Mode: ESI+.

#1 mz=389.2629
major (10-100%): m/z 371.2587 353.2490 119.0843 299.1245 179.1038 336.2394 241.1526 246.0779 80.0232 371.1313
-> No formula scored well. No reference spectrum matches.

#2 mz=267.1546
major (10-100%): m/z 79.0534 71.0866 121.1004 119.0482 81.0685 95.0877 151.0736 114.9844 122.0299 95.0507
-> No formula scored well. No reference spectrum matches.

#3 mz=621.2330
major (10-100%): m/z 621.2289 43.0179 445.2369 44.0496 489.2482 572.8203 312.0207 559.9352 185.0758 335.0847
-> By mass alone: 44.0496 C2H6N+, 43.0179 C2H3O+. No formula scored well. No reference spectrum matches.

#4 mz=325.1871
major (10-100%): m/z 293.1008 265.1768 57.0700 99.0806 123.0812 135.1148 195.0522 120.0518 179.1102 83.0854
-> By mass alone: 99.0806 C6H11O+, 83.0854 C6H11+, 57.0700 C4H9+. No formula scored well. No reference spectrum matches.

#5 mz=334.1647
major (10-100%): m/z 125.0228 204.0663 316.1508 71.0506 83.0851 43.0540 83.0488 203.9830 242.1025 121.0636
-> Ion C18H24NO5+, likely [M+H]+ of C18H23NO5; structure open.
Assigned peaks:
m/z 43.0540 C3H7+
m/z 83.0488 C5H7O+
m/z 83.0851 C6H11+
m/z 125.0228 C6H5O3+
m/z 204.0663 C11H10NO3+ loss of C7H14O2
m/z 242.1025 C11H16NO5+ loss of C7H8

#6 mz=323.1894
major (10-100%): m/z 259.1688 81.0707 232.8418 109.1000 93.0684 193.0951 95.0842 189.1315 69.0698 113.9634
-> By mass alone: 69.0698 C5H9+. No formula scored well. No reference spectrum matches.

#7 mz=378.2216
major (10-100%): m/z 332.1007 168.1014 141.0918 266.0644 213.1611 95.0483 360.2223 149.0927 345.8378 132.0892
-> No formula scored well. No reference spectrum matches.

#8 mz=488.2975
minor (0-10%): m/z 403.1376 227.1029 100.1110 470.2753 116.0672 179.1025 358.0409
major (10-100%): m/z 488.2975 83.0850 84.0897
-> By mass alone: 83.0850 C6H11+. No formula scored well. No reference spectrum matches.

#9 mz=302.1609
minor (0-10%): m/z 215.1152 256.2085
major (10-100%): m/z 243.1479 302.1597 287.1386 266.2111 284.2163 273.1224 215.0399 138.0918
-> By mass alone: 138.0918 C8H12NO+. No formula scored well. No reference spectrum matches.

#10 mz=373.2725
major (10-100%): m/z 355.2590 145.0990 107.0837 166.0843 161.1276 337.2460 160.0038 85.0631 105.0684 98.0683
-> Tentative composition C24H37O3+. Much of the strong signal is not assigned to this ion.

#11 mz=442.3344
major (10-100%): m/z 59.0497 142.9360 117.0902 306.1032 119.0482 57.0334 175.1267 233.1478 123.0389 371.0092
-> By mass alone: 59.0497 C3H7O+, 57.0334 C3H5O+. No formula scored well. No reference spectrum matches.

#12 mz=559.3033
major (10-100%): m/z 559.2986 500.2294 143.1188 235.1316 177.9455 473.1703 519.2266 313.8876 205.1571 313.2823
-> Losses from the precursor: C3H9N to 500.2294. No formula scored well. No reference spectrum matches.

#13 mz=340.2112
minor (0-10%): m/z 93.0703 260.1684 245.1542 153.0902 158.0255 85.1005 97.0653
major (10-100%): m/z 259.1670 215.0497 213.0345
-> Tentative composition C18H30NO5+.

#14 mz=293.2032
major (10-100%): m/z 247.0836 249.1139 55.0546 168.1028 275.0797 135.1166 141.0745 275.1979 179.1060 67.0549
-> By mass alone: 135.1166 C10H15+, 67.0549 C5H7+, 55.0546 C4H7+. No formula scored well. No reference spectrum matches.

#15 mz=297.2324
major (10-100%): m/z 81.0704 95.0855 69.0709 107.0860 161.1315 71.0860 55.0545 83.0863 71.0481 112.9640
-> By mass alone: 161.1315 C12H17+, 107.0860 C8H11+, 95.0855 C7H11+, 81.0704 C6H9+, 71.0860 C5H11+, 55.0545 C4H7+. No formula scored well. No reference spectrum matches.

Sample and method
Organism or sample type: Homo sapiens
Mass spectrometer: 6545 Q-TOF LC/MS
Title: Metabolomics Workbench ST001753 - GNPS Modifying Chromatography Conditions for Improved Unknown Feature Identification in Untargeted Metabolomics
